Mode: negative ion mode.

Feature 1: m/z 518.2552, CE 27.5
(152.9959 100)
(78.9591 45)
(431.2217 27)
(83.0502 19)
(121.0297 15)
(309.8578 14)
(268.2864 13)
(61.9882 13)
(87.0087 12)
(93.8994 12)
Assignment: By mass alone: 87.0087 C3H3O3-, 83.0502 C5H7O-.

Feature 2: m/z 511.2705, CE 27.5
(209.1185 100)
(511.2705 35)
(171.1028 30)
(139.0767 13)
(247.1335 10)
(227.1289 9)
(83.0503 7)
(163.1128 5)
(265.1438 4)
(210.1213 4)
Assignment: Tentative composition C30H39O7-. Confidence 0.90.
Assigned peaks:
511.2705 = precursor
247.1335 = C15H19O3-
227.1289 = C12H19O4-
209.1185 = C12H17O3-
171.1028 = C9H15O3-
163.1128 = C11H15O-
139.0767 = C8H11O2-
83.0503 = C5H7O-

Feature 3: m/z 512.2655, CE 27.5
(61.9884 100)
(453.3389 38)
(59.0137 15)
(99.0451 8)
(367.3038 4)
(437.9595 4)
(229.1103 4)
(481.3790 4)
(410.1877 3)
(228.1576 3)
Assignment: Tentative composition C29H38NO7-. Confidence 0.64.
Assigned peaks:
99.0451 = C5H7O2-
59.0137 = C2H3O2-

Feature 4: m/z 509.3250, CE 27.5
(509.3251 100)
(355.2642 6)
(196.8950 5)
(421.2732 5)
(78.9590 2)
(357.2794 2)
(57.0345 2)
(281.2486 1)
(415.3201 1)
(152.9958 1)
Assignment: Tentative composition C25H50O8P-. Confidence 0.68.
Assigned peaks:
509.3251 = precursor
421.2732 = C21H42O6P- (loss of C4H8O2)
355.2642 = C24H35O2-
281.2486 = C18H33O2-
152.9958 = C3H6O5P-
78.9590 = O3P-
57.0345 = C3H5O-

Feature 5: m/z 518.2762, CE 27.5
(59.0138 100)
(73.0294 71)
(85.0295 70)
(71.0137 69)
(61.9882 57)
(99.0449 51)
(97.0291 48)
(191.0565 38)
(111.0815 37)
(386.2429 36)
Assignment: Tentative composition C28H40NO8-. Confidence 0.81.
Assigned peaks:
191.0565 = C7H11O6-
111.0815 = C7H11O-
99.0449 = C5H7O2-
97.0291 = C5H5O2-
85.0295 = C4H5O2-
73.0294 = C3H5O2-
71.0137 = C3H3O2-
59.0138 = C2H3O2-

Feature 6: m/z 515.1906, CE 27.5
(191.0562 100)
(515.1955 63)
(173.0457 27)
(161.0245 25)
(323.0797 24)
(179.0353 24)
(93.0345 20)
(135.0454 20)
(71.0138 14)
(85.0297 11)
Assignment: By mass alone: 173.0457 C7H9O5-, 93.0345 C6H5O-, 85.0297 C4H5O2-, 71.0138 C3H3O2-. Commonly read as 93.0345 (phenolate), though other structures fit.

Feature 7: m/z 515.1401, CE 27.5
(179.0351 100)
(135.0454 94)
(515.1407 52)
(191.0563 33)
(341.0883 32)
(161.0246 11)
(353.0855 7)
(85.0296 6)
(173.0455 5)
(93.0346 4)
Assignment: [M-H]- of C22H28O14; a weak lead is O=C(C=Cc1ccc(OC2OC(CO)C(O)C(O)C2O)c(O)c1)OC1CC(O)(C(=O)O)CC(O)C1O or something close to it. Confidence 0.52.
Assigned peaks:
515.1407 = precursor
341.0883 = C15H17O9-
191.0563 = C7H11O6-
179.0351 = C9H7O4-
173.0455 = C7H9O5-
161.0246 = C9H5O3-
135.0454 = C8H7O2-
93.0346 = C6H5O-
85.0296 = C4H5O2-
Chance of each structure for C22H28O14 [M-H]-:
O=C(C=Cc1ccc(OC2OC(CO)C(O)C(O)C2O)c(O)c1)OC1CC(O)(C(=O)O)CC(O)C1O (9%)
4-O-(4-O-glucopyranosylcaffeoyl)quinic acid, O=C(C=Cc1ccc(OC2OC(CO)C(O)C(O)C2O)c(O)c1)OC1C(O)CC(O)(C(=O)O)CC1O (9%)
something else (82%)

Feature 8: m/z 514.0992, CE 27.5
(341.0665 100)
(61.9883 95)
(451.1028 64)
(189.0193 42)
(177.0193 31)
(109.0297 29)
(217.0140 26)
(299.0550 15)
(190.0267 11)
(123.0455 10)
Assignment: Tentative composition C24H20NO12-. Confidence 0.51.
Assigned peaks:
341.0665 = C18H13O7-
190.0267 = C10H6O4-•
177.0193 = C9H5O4-
123.0455 = C7H7O2-
109.0297 = C6H5O2-

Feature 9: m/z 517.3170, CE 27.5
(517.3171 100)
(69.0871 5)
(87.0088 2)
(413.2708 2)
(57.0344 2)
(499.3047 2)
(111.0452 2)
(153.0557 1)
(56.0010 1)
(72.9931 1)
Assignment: Tentative composition C30H45O7-.

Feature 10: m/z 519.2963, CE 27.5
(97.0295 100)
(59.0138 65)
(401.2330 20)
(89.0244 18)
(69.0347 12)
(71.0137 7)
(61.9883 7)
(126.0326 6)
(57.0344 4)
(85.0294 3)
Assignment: Tentative composition C29H43O8-. Confidence 0.86.
Assigned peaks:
401.2330 = C24H33O5-
97.0295 = C5H5O2-
89.0244 = C3H5O3-
71.0137 = C3H3O2-
69.0347 = C4H5O-
59.0138 = C2H3O2-
57.0344 = C3H5O-

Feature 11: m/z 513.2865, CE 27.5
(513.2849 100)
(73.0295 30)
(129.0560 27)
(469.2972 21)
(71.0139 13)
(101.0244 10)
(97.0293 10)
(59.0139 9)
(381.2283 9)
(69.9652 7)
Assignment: Likely formula C30H42O7 ([M-H]-, ion C30H41O7-). Confidence 0.88.
Assigned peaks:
513.2849 = precursor
469.2972 = C29H41O5- (loss of CO2)
381.2283 = C21H33O6-
129.0560 = C6H9O3-
101.0244 = C4H5O3-
97.0293 = C5H5O2-
73.0295 = C3H5O2-
71.0139 = C3H3O2-
59.0139 = C2H3O2-

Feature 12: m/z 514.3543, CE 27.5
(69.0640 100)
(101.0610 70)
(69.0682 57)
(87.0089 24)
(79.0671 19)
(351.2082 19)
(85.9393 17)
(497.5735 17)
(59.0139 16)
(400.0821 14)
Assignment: By mass alone: 101.0610 C5H9O2-, 87.0089 C3H3O3-, 59.0139 C2H3O2-.

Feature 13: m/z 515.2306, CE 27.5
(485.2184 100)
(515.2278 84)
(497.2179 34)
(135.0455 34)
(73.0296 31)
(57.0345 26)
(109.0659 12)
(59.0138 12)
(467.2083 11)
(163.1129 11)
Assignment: By mass alone: 163.1129 C11H15O-, 109.0659 C7H9O-, 73.0296 C3H5O2-, 59.0138 C2H3O2-, 57.0345 C3H5O-.

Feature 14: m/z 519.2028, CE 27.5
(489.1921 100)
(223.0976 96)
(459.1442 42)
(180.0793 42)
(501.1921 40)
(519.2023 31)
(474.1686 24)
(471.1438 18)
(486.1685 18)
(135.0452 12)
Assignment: Likely formula C30H32O8 ([M-H]-, ion C30H31O8-). Likely class: 2-arylbenzofuran flavonoids. Confidence 0.77.
Assigned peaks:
519.2023 = precursor
501.1921 = C30H29O7- (loss of H2O)
489.1921 = C29H29O7- (loss of CH2O)
486.1685 = C29H26O7-•
474.1686 = C28H26O7-•
223.0976 = C12H15O4-
180.0793 = C10H12O3-•
135.0452 = C8H7O2-

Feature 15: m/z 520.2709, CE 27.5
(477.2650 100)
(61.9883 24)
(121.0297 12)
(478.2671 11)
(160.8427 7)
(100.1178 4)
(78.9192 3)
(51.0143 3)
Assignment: Tentative composition C31H38NO6-. Confidence 0.86.
Assigned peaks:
477.2650 = C30H37O5- (loss of HNCO)
121.0297 = C7H5O2-

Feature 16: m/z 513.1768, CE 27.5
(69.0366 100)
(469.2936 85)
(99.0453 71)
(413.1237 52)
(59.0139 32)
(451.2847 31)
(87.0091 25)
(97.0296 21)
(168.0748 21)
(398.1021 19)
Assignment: By mass alone: 99.0453 C5H7O2-, 97.0296 C5H5O2-, 87.0091 C3H3O3-, 59.0139 C2H3O2-.

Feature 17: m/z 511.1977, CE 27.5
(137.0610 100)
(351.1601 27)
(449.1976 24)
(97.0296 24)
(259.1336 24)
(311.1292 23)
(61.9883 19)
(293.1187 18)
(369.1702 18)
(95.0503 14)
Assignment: Tentative composition C28H31O9-. Confidence 0.84.
Assigned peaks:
449.1976 = C27H29O6- (loss of CH2O3)
351.1601 = C22H23O4-
311.1292 = C19H19O4-
293.1187 = C19H17O3-
259.1336 = C16H19O3-
137.0610 = C8H9O2-
97.0296 = C5H5O2-
95.0503 = C6H7O-

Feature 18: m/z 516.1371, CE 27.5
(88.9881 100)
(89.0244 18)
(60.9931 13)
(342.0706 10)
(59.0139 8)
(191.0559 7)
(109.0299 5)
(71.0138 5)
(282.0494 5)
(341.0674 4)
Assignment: By mass alone: 109.0299 C6H5O2-, 89.0244 C3H5O3-, 71.0138 C3H3O2-, 59.0139 C2H3O2-. Commonly read as 89.0244 (lactate), though other structures fit.

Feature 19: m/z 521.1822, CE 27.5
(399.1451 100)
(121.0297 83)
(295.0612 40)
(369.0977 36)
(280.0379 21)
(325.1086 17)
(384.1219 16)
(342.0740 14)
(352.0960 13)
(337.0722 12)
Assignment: Tentative composition C29H29O9-. Confidence 0.51.
Assigned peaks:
399.1451 = C22H23O7-
384.1219 = C21H20O7-•
369.0977 = C20H17O7-
352.0960 = C20H16O6-•
337.0722 = C19H13O6-
325.1086 = C19H17O5-
295.0612 = C17H11O5-
121.0297 = C7H5O2-

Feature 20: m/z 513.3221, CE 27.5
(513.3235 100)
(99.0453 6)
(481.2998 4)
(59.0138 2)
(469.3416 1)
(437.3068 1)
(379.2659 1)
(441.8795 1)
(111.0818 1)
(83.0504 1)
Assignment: Tentative composition C31H45O6-. Confidence 0.88.
Assigned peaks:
513.3235 = precursor
437.3068 = C29H41O3- (loss of C2H4O3)
379.2659 = C26H35O2-
111.0818 = C7H11O-
99.0453 = C5H7O2-
83.0504 = C5H7O-
59.0138 = C2H3O2-

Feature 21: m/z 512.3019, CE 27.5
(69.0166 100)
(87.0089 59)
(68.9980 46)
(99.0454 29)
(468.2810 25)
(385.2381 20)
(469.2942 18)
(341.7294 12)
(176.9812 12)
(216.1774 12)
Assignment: Tentative composition C30H42NO6-.

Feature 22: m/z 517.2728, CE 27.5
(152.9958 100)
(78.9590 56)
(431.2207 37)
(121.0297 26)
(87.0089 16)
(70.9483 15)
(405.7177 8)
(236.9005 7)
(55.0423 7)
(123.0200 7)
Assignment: By mass alone: 123.0200 C5H3N2O2-, 87.0089 C3H3O3-.

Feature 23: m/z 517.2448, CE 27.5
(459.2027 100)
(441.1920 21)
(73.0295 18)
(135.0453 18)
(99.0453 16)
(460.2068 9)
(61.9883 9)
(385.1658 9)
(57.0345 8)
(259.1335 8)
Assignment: Tentative composition C28H37O9-. Confidence 0.89.
Assigned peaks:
459.2027 = C25H31O8- (loss of C3H6O)
441.1920 = C25H29O7- (loss of C3H8O2)
385.1658 = C22H25O6-
259.1335 = C16H19O3-
135.0453 = C8H7O2-
99.0453 = C5H7O2-
73.0295 = C3H5O2-
57.0345 = C3H5O-

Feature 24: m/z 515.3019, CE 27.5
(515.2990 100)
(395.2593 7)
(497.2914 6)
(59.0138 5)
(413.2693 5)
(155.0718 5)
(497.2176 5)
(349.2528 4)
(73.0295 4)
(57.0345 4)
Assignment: Mass differences fit H2O to 497.2914. By mass alone: 155.0718 C8H11O3-, 73.0295 C3H5O2-, 59.0138 C2H3O2-, 57.0345 C3H5O-.

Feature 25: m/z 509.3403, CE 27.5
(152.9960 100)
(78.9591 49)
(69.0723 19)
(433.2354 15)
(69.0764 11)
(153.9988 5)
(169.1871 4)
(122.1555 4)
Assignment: [M-H]- of C29H51O5P; probably Cc1c(C)c2c(c(C)c1OP(=O)(O)O)CCC(C)(CCCC(C)CCCC(C)CCCC(C)C)O2 or a near isomer. Confidence 0.70.
Assigned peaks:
152.9960 = C3H6O5P-
78.9591 = O3P-
Chance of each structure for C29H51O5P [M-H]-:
Cc1c(C)c2c(c(C)c1OP(=O)(O)O)CCC(C)(CCCC(C)CCCC(C)CCCC(C)C)O2 (70%)
something else (30%)

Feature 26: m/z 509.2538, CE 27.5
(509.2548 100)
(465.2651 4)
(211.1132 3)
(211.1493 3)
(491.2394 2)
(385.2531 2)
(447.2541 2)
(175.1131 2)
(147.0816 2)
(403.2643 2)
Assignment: Tentative composition C30H37O7-. Confidence 0.76.
Assigned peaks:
509.2548 = precursor
465.2651 = C29H37O5- (loss of CO2)
447.2541 = C29H35O4- (loss of CH2O3)
403.2643 = C28H35O2-
385.2531 = C28H33O-
211.1493 = C16H19-
211.1132 = C15H15O-
175.1131 = C12H15O-
147.0816 = C10H11O-

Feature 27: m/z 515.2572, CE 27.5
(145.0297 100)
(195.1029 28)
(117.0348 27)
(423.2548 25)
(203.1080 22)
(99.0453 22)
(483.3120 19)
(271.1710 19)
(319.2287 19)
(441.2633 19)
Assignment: Candidate ion formulas, none certain: C29H40O6P- (score 0.61, explains 85%). Under C29H40O6P-: fragment formulas: 319.2287 C20H31O3-, 271.1710 C18H23O2-, 203.1080 C13H15O2-, 195.1029 C11H15O3-, 145.0297 C9H5O2-, 117.0348 C8H5O-, 99.0453 C5H7O2-.

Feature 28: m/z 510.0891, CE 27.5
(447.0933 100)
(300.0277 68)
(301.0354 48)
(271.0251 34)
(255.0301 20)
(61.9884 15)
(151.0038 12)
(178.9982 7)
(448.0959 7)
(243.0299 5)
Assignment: Tentative composition C21H20NO14-. Confidence 0.58.
Assigned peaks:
301.0354 = C15H9O7-
300.0277 = C15H8O7-•
243.0299 = C13H7O5-

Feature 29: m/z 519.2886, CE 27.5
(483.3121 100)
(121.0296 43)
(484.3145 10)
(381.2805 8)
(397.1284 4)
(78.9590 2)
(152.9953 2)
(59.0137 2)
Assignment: Likely formula C30H44O5 ([M+Cl]-, ion C30H44ClO5-). Confidence 0.74.
Assigned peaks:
483.3121 = C30H43O5- (loss of HCl)
381.2805 = C26H37O2-
121.0296 = C7H5O2-

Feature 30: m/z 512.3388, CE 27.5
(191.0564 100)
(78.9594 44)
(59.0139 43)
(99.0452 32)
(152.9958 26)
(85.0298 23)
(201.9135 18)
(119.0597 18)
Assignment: By mass alone: 99.0452 C5H7O2-, 85.0298 C4H5O2-, 59.0139 C2H3O2-.

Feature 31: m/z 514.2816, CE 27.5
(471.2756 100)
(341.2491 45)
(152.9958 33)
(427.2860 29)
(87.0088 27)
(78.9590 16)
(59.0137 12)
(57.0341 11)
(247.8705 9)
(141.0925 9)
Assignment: Mass differences fit HNCO to 471.2756. By mass alone: 141.0925 C8H13O2-, 87.0088 C3H3O3-, 59.0137 C2H3O2-.

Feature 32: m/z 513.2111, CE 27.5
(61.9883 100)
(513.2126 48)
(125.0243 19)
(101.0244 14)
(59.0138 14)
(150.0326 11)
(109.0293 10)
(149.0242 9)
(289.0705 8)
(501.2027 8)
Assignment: By mass alone: 149.0242 C8H5O3-, 125.0243 C6H5O3-, 109.0293 C6H5O2-, 101.0244 C4H5O3-, 59.0138 C2H3O2-.

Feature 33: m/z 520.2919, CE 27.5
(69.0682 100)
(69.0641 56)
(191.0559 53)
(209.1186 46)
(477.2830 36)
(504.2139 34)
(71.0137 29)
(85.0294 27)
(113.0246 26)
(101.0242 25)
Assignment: Tentative composition C28H42NO8-.

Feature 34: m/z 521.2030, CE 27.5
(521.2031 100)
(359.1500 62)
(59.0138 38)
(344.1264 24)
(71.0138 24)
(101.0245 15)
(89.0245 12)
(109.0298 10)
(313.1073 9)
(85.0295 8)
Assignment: [M-H]- of C26H34O11; probably Isolariciresinol 9-O-glucoside, COc1cc(C2c3cc(O)c(OC)cc3CC(COC3OC(CO)C(O)C(O)C3O)C2CO)ccc1O or a near isomer. Likely class: Lignan glycosides. Confidence 0.89.
Assigned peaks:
521.2031 = precursor
359.1500 = C20H23O6-
344.1264 = C19H20O6-•
109.0298 = C6H5O2-
101.0245 = C4H5O3-
89.0245 = C3H5O3-
85.0295 = C4H5O2-
71.0138 = C3H3O2-
59.0138 = C2H3O2-
Chance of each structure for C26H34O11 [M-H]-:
Isolariciresinol 9-O-glucoside, COc1cc(C2c3cc(O)c(OC)cc3CC(COC3OC(CO)C(O)C(O)C3O)C2CO)ccc1O (9%)
Isolariciresinol 9'-O-glucoside, COc1cc(C2c3cc(O)c(OC)cc3CC(CO)C2COC2OC(CO)C(O)C(O)C2O)ccc1O (6%)
something else (85%)

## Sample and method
Source given for the study: Schisandra chinensis
MS platform: Q Exactive
Dataset: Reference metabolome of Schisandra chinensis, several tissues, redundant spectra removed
